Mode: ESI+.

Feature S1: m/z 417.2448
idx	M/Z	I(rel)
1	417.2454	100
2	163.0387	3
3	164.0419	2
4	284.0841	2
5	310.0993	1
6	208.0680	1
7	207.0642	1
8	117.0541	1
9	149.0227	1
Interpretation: Best ion formula, uncertain: C19H38NaO8+. This ion alone may not settle the call. Observed at 756 s.

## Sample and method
Source given for the study: environmental samples
Acquired on: Q Exactive
Preparation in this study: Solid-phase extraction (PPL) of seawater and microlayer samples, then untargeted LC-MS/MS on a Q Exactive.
This injection: material: dissolved organic matter; extract: solid-phase extraction (PPL); setting: seaspray mesocosm
Data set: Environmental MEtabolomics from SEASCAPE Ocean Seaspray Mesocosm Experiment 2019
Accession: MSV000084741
